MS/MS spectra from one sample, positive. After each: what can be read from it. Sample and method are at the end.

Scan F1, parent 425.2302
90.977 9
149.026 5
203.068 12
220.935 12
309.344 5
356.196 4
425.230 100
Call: Best ion formula, uncertain: C24H34NaO5+. tR 14.0 min.

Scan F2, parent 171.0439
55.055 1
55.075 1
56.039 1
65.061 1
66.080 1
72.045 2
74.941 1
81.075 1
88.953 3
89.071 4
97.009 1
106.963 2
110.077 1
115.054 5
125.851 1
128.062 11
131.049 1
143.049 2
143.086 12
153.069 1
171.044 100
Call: Precursor loses CO to 143.049. By mass alone: 115.054 C9H7+, 89.071 C3H9N2O+. tR 14.0 min.

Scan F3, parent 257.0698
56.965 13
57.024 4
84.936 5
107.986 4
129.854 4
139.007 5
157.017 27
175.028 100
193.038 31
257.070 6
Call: Reads as metal adduct ion. Estimated probability 0.52. tR 14.0 min.

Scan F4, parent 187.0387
60.949 2
84.960 11
109.867 2
131.049 19 C9H7O+ (C2O2 lost)
134.013 4
143.049 3 C10H7O+ (CO2 lost)
159.007 2
159.044 7 C10H7O2+ (CO lost)
165.021 2
177.018 4
187.039 100 C11H7O3+ precursor
Call: Best ion formula, uncertain: C11H7O3+. The call may need more than this one scan. Estimated probability 0.66. tR 14.1 min.
Ranked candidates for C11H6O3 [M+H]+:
angelicin, O=c1ccc2ccc3occc3c2o1: 17%
Pseudoisopsoralen, O=c1ccc2ccc3ccoc3c2o1: 4%
pyrano[3,2-b][1]benzofuran-2-one, O=c1ccc2oc3ccccc3c2o1: 3%
Psoralen, O=c1ccc2cc3ccoc3cc2o1: 3%
none of these: 73%

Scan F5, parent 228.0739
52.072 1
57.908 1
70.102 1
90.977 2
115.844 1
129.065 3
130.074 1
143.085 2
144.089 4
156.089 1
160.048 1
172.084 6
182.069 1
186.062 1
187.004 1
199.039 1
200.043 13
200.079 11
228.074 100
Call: Composition C14H11O3+; not identified further. The selected precursor is its M+1 isotope peak. tR 14.5 min.

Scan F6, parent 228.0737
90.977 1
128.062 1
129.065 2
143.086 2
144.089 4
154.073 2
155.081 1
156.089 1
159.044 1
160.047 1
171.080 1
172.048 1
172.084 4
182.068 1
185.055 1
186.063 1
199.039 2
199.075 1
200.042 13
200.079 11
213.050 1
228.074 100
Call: Composition C14H11O3+; not identified further. The selected precursor is its M+1 isotope peak. tR 15.1 min.

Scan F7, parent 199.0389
53.987 1
74.096 2
115.054 3 C9H7+ (C3O3 lost)
128.062 8
143.086 10
153.070 2
154.078 1
155.085 3
159.044 4
171.044 47 C11H7O2+ (CO lost)
171.080 10
184.052 5
199.039 100 C12H7O3+ precursor
Call: Best ion formula, uncertain: C12H7O3+. Estimated probability 0.60. tR 15.1 min.
Ranked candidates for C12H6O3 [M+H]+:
Naphtho[1,2-b]furan-4,5-dione, O=C1C(=O)c2ccoc2-c2ccccc21: 7%
dibenzofuran-1,2-dione, O=C1C=Cc2oc3ccccc3c2C1=O: 6%
benzo[e][1]benzofuran-4,5-dione, O=C1C(=O)c2occc2-c2ccccc21: 5%
1,8-Naphthalic anhydride, O=C1OC(=O)c2cccc3cccc1c23: 4%
benzo[f][1]benzofuran-2,3-dione, O=C1Oc2cc3ccccc3cc2C1=O: 3%
none of these: 75%

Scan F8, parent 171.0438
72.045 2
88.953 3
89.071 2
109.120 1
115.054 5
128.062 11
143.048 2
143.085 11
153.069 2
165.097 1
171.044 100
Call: Composition C11H7O2+; not identified further. May be an in-source fragment. tR 15.1 min.

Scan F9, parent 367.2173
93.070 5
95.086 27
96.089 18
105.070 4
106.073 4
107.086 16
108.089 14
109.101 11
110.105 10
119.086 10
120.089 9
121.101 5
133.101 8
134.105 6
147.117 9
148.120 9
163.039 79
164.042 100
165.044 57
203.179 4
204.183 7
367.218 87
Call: By mass alone: 147.117 C11H15+, 133.101 C10H13+, 121.101 C9H13+, 119.086 C9H11+, 109.101 C8H13+, 107.086 C8H11+, 95.086 C7H11+, 93.070 C7H9+. tR 15.2 min.

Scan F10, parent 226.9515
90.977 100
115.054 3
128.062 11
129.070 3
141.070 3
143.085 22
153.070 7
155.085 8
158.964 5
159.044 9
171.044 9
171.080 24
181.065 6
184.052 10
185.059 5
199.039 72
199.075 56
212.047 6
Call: Unknown. tR 15.2 min.

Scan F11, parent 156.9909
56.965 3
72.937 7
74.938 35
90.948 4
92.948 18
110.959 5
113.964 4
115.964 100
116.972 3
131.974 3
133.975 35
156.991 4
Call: Reads as inorganic or metal-containing ion. Estimated probability 0.80. tR 19.4 min.

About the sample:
Instrument: Q Exactive
Preparation in this study: Natural product library plates analysed by LC-MS/MS, Q Exactive, positive ionisation mode.
Sample metadata: method: Q Exactive, positive mode; material: natural product library plate
Study: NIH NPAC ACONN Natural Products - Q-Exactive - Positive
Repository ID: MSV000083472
